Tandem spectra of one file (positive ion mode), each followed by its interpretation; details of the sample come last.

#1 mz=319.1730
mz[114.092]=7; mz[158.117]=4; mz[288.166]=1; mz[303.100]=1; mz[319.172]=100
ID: Composition C13H28NaO7+; not identified further. Another ion of the same compound would help confirm this. tR 121 s.

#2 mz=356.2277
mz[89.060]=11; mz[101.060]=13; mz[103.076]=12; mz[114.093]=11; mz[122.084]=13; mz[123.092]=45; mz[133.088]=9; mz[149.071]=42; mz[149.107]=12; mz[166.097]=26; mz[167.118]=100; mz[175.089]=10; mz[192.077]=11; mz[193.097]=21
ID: Fragments with one fitting formula: 123.092 C7H11N2+, 114.093 C6H12NO+, 89.060 C4H9O2+. tR 126 s.

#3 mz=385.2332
mz[89.060]=11 [C4H9O2+]; mz[103.076]=15 [C5H11O2+]; mz[114.092]=100 [C6H12NO+]; mz[115.095]=7; mz[121.065]=8 [C8H9O+]; mz[133.086]=10 [C6H13O3+]; mz[139.075]=31 [C8H11O2+]; mz[147.101]=8 [C7H15O3+]; mz[183.101]=7 [C10H15O3+]; mz[229.154]=14 [C11H21N2O3+]; mz[247.165]=7 [C11H23N2O4+]; mz[339.227]=9 [C18H31N2O4+]; mz[341.216]=11; mz[385.233]=91 [C19H33N2O6+ (precursor)]
ID: Ion C19H33N2O6+, likely [M+H]+ of C19H32N2O6; structure open. (p = 0.80). tR 134 s.

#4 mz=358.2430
mz[89.060]=76 [C4H9O2+]; mz[103.076]=100 [C5H11O2+ (*CCOCCOC)]; mz[104.079]=6; mz[123.092]=9; mz[133.086]=53 [C6H13O3+]; mz[147.101]=39 [C7H15O3+ (*CCOCCOCCOC)]; mz[149.071]=12; mz[166.097]=7; mz[167.118]=39; mz[168.121]=5; mz[177.112]=16 [C8H17O4+]; mz[193.097]=8; mz[341.216]=32 [C15H33O8+]; mz[342.220]=7
ID: [M+NH4]+ of C15H32O8, probably COCCOCCOCCOCCOCCOCCOCCO. (p = 0.75). tR 134 s.
Ranked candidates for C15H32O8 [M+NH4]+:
- COCCOCCOCCOCCOCCOCCOCCO: 0.75
- not listed: 0.25

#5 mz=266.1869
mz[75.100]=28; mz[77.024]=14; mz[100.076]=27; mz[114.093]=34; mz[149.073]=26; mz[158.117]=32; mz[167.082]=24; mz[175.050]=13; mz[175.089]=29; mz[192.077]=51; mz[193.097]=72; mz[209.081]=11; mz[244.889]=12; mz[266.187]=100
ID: Composition C14H24N3O2+; not identified further. This scan alone may not settle the call. tR 116 s.

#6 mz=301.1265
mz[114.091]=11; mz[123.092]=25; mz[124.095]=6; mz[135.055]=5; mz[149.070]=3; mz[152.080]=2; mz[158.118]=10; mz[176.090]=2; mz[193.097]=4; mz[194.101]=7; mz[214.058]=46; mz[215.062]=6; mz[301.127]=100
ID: Composition C12H22NaO7+; not identified further. Another ion of the same compound would help confirm this. tR 121 s.

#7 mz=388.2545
mz[83.050]=4 [C5H7O+]; mz[89.060]=100 [C4H9O2+]; mz[90.063]=6; mz[111.044]=10 [C6H7O2+]; mz[129.055]=5 [C6H9O3+]; mz[133.086]=68 [C6H13O3+]; mz[134.089]=5; mz[155.070]=64; mz[173.081]=20; mz[177.112]=19 [C8H17O4+]; mz[217.107]=12; mz[327.201]=5 [C14H31O8+]; mz[371.227]=21 [C16H35O9+]; mz[372.230]=6
ID: Tentatively Octaethylene glycol, OCCOCCOCCOCCOCCOCCOCCOCCO (C16H34O9, [M+NH4]+). (p = 0.54). tR 122 s.
Ranked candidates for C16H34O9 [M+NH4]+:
- Octaethylene glycol, OCCOCCOCCOCCOCCOCCOCCOCCO: 0.54
- not listed: 0.46

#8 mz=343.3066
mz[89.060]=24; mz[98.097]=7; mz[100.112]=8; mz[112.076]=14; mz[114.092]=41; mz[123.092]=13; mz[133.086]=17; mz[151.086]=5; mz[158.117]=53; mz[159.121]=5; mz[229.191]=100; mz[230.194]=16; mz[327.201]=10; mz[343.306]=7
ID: Fragments with one fitting formula: 123.092 C7H11N2+, 100.112 C6H14N+, 98.097 C6H12N+, 89.060 C4H9O2+. tR 117 s.

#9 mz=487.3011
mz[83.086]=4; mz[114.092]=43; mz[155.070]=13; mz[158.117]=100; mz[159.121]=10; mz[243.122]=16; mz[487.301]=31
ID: Formula candidates: C28H43N2O3S+ (score 0.18, explains 88%). tR 123 s.

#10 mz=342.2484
mz[89.060]=38 [C4H9O2+]; mz[103.076]=38 [C5H11O2+]; mz[114.091]=36; mz[123.092]=18; mz[133.088]=29 [C6H13O3+]; mz[147.102]=16 [C7H15O3+]; mz[149.071]=36; mz[153.102]=16; mz[158.117]=47 [C8H16NO2+]; mz[193.097]=29; mz[229.191]=100; mz[255.134]=15; mz[297.190]=38 [C13H29O7+]; mz[342.248]=15 [C15H36NO7+ (precursor)]
ID: Ion formula probably C15H36NO7+. This scan alone may not settle the call. (p = 0.79). tR 127 s.

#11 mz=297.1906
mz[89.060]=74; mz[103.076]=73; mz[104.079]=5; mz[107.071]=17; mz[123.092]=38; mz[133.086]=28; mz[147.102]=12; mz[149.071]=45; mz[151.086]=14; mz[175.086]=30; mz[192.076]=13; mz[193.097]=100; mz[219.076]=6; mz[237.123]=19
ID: Composition C13H29O7+; not identified further. Some main peaks are unassigned, so the spectrum may be mixed. tR 122 s.

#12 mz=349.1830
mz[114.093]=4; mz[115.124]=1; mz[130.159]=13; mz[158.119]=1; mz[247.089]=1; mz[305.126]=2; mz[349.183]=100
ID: Ion formula probably C14H30NaO8+. Another ion of the same compound would help confirm this. tR 115 s.

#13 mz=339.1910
mz[111.046]=9 [C6H7O2+]; mz[114.092]=14 [C6H12NO+]; mz[123.092]=68 [C7H11N2+]; mz[149.071]=53 [C8H9N2O+]; mz[155.070]=19; mz[173.081]=18; mz[193.097]=15 [C10H13N2O2+]; mz[205.133]=26 [C12H17N2O+]; mz[213.027]=19; mz[215.118]=95; mz[216.121]=18; mz[217.107]=8 [C10H17O5+]; mz[233.128]=100 [C13H17N2O2+]; mz[234.132]=19
ID: Ion C17H27N2O5+, likely [M+H]+ of C17H26N2O5; structure open. (p = 0.79). tR 129 s.

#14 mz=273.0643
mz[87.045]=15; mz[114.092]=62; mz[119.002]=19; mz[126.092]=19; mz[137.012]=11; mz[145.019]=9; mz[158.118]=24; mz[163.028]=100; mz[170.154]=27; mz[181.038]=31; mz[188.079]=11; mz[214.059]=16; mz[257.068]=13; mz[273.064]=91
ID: Fragments with one fitting formula: 87.045 C4H7O2+. tR 119 s.

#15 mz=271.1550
mz[106.065]=8 [C7H8N+]; mz[108.070]=5; mz[114.092]=23 [C6H12NO+]; mz[116.071]=4; mz[123.092]=100 [C7H11N2+]; mz[124.076]=9 [C7H10NO+]; mz[124.095]=10; mz[149.071]=13 [C8H9N2O+]; mz[158.118]=4; mz[163.028]=7; mz[170.154]=5; mz[256.144]=9; mz[271.155]=9 [C15H19N4O+ (precursor)]
ID: Ion formula probably C15H19N4O+. (p = 0.54). tR 128 s.
Ranked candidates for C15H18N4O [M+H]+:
- 1,3-bis(5-amino-2-methylphenyl)urea, Cc1ccc(N)cc1NC(=O)Nc1cc(N)ccc1C: 0.23
- 1,3-bis(3-amino-4-methylphenyl)urea, Cc1ccc(NC(=O)Nc2ccc(C)c(N)c2)cc1N: 0.07
- not listed: 0.70

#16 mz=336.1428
mz[114.092]=9 [C6H12NO+]; mz[115.096]=1; mz[116.071]=1 [C5H10NO2+]; mz[145.075]=2; mz[158.118]=2 [C8H16NO2+]; mz[188.082]=2 [C10H10N3O+]; mz[214.058]=14 [C9H9N3NaO2+]; mz[215.062]=2; mz[293.141]=1; mz[319.116]=3 [C16H16N4NaO2+]; mz[320.123]=1; mz[336.143]=100 [C16H19N5NaO2+ (precursor)]
ID: Ion C16H19N5NaO2+, likely [M+Na]+ of C16H19N5O2; structure open. (p = 0.89). tR 128 s.

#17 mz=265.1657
mz[75.101]=19; mz[83.086]=17 [C6H11+]; mz[84.046]=5 [C4H6NO+]; mz[100.076]=62 [C5H10NO+]; mz[101.080]=5; mz[102.055]=13 [C4H8NO2+]; mz[114.092]=7 [C6H12NO+]; mz[149.071]=22 [C8H9N2O+]; mz[167.081]=51 [C8H11N2O2+]; mz[184.133]=20 [C10H18NO2+]; mz[192.076]=9 [C9H10N3O2+]; mz[248.139]=34 [C13H18N3O2+]; mz[249.142]=7; mz[265.166]=100 [C13H21N4O2+ (precursor)]
ID: Ion C13H21N4O2+, likely [M+H]+ of C13H20N4O2; structure open. (p = 0.73). tR 135 s.

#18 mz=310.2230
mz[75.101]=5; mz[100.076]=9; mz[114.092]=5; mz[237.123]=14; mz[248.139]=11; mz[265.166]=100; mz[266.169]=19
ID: Formula candidates: C14H32NO6+ (score 0.48, explains 49%). Losses from the precursor: C2H7N to 265.166. tR 135 s.

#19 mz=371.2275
mz[87.045]=6 [C4H7O2+]; mz[89.060]=100 [C4H9O2+ (*CCOCCO)]; mz[99.044]=8 [C5H7O2+]; mz[114.091]=7; mz[123.093]=12; mz[133.086]=55 [C6H13O3+ (*CCOCCOCCO)]; mz[134.091]=4; mz[149.073]=4; mz[158.119]=6; mz[177.112]=12 [C8H17O4+ (*CCOCCOCCOCCO)]; mz[371.229]=6 [C16H35O9+ (precursor)]
ID: [M+H]+ of C16H34O9, probably Octaethylene glycol, OCCOCCOCCOCCOCCOCCOCCOCCO. (p = 0.90). tR 125 s.
Ranked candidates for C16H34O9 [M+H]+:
- Octaethylene glycol, OCCOCCOCCOCCOCCOCCOCCOCCO: 0.90
- not listed: 0.10

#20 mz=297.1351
mz[89.060]=9; mz[107.071]=9; mz[114.092]=12 [C6H12NO+]; mz[123.092]=18 [C7H11N2+]; mz[149.071]=100 [C8H9N2O+]; mz[150.075]=8; mz[158.117]=7; mz[167.107]=9; mz[173.081]=6; mz[192.077]=27 [C9H10N3O2+]; mz[193.097]=8 [C10H13N2O2+]; mz[219.076]=9; mz[236.103]=7; mz[255.134]=8
ID: Ion formula probably C16H17N4O2+. Another ion of the same compound would help confirm this. (p = 0.56). tR 130 s.

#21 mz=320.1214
mz[87.045]=1 [C4H7O2+]; mz[102.092]=3 [C5H12NO+]; mz[114.092]=5 [C6H12NO+]; mz[123.118]=2 [C9H15+]; mz[158.117]=6 [C8H16NO2+]; mz[188.082]=2 [C10H10N3O+]; mz[193.142]=2; mz[214.059]=3 [C9H9N3NaO2+]; mz[219.080]=1; mz[232.069]=4 [C9H11N3NaO3+]; mz[260.113]=2; mz[303.095]=4 [C13H16N2NaO5+]; mz[304.102]=1; mz[320.121]=100 [C13H19N3NaO5+ (precursor)]
ID: Ion C13H19N3NaO5+, likely [M+Na]+ of C13H19N3O5; structure open. (p = 0.78). tR 129 s.

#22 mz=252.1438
mz[101.060]=19 [C5H9O2+]; mz[111.044]=33 [C6H7O2+]; mz[129.055]=20 [C6H9O3+]; mz[147.065]=9 [C6H11O4+]; mz[149.071]=16; mz[155.070]=36; mz[173.081]=89; mz[174.084]=9; mz[192.077]=51; mz[193.097]=15; mz[217.107]=100 [C10H17O5+]; mz[218.056]=13; mz[218.110]=15; mz[235.082]=26
ID: [M+NH4]+ of C10H18O6; a weak lead is 6-[2-(2-hydroxyethoxy)ethoxy]-6-oxohexanoic acid, O=C(O)CCCCC(=O)OCCOCCO or something close to it. (p = 0.52). tR 118 s.
Ranked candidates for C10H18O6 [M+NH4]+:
- 6-[2-(2-hydroxyethoxy)ethoxy]-6-oxohexanoic acid, O=C(O)CCCCC(=O)OCCOCCO: 0.41
- bis(2-hydroxyethyl) hexanedioate, O=C(CCCCC(=O)OCCO)OCCO: 0.22
- bis(2-hydroxyethyl) 3-methylpentanedioate, CC(CC(=O)OCCO)CC(=O)OCCO: 0.04
- not listed: 0.33

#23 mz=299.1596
mz[89.060]=16 [C4H9O2+]; mz[106.066]=6 [C7H8N+]; mz[107.071]=11 [C4H11O3+]; mz[123.092]=82 [C7H11N2+]; mz[124.095]=5; mz[135.055]=8 [C7H7N2O+]; mz[149.071]=12 [C8H9N2O+]; mz[151.086]=14 [C8H11N2O+]; mz[175.086]=35; mz[193.097]=100 [C10H13N2O2+]; mz[194.101]=15; mz[214.058]=26; mz[237.123]=20 [C12H17N2O3+]; mz[299.159]=16 [C14H23N2O5+ (precursor)]
ID: Ion formula probably C14H23N2O5+. (p = 0.81). tR 121 s.

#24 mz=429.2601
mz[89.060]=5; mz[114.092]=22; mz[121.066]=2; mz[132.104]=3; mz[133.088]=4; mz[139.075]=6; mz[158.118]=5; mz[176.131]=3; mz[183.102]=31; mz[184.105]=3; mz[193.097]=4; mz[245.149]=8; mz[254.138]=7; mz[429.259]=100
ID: Formula candidates: C21H37N2O7+ (score 0.16, explains 89%). Fragments with one fitting formula: 132.104 C6H14NO2+, 121.066 C8H9O+, 89.060 C4H9O2+. tR 130 s.

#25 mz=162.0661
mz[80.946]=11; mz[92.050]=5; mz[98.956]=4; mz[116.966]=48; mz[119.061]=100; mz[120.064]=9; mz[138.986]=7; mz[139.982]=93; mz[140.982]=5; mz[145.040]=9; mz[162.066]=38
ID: Ion C8H8N3O+, likely [M+H]+ of C8H7N3O; structure open. Some main peaks are unassigned, so the spectrum may be mixed. tR 118 s.

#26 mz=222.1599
mz[75.100]=44; mz[100.076]=71 [C5H10NO+]; mz[101.079]=4; mz[114.092]=27 [C6H12NO+]; mz[121.076]=6 [C7H9N2+]; mz[124.076]=5 [C7H10NO+]; mz[149.071]=68 [C8H9N2O+]; mz[150.075]=6; mz[151.087]=16 [C8H11N2O+]; mz[155.975]=4; mz[158.117]=8; mz[199.096]=8; mz[200.972]=3; mz[222.160]=100 [C12H20N3O+ (precursor)]
ID: Ion C12H20N3O+, likely [M+H]+ of C12H19N3O; structure open. (p = 0.87). tR 116 s.
Ranked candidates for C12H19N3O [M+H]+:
- 3-(5-amino-2-methylphenyl)-1,1-diethylurea, CCN(CC)C(=O)Nc1cc(N)ccc1C: 0.05
- 3-(3-amino-4-methylphenyl)-1,1-diethylurea, CCN(CC)C(=O)Nc1ccc(C)c(N)c1: 0.05
- 3-(3-amino-2-methylphenyl)-1,1-diethylurea, CCN(CC)C(=O)Nc1cccc(N)c1C: 0.04
- not listed: 0.86

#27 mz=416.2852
mz[89.060]=100 [C4H9O2+]; mz[90.064]=5; mz[114.092]=10; mz[133.086]=84 [C6H13O3+]; mz[134.091]=5; mz[140.068]=43; mz[155.072]=8; mz[173.084]=8; mz[177.112]=31 [C8H17O4+]; mz[283.179]=8; mz[327.206]=6; mz[371.227]=51 [C16H35O9+]; mz[372.230]=12; mz[416.284]=10 [C18H42NO9+ (precursor)]
ID: Ion C18H42NO9+, likely [M+NH4]+ of C18H38O9; structure open. Class: Organooxygen compounds. This scan alone may not settle the call. (p = 0.74). tR 125 s.
Ranked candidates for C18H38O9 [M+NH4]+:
- 3,6,9,12,15,18,21,24-octaoxahexacosan-1-ol, CCOCCOCCOCCOCCOCCOCCOCCOCCO: 0.30
- not listed: 0.70

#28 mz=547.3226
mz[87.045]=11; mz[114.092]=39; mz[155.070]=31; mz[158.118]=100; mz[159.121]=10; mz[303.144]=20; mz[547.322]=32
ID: Formula candidates: C30H47N2O5S+ (score 0.16, explains 91%). Fragments with one fitting formula: 87.045 C4H7O2+. tR 116 s.

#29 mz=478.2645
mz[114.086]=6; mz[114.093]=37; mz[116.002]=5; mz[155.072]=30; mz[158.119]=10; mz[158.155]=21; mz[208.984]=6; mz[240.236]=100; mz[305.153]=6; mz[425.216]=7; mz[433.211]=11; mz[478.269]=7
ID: Fragments with one fitting formula: 158.155 C9H20NO+, 114.093 C6H12NO+. tR 136 s.

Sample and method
Organism: Homo sapiens
Instrument: Q Exactive
Run details: blank or medium control
Study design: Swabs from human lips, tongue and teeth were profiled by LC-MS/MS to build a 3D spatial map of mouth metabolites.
Method: C18 RP-UHPLC, Q Exactive, positive mode
Material: mouth swab
Study: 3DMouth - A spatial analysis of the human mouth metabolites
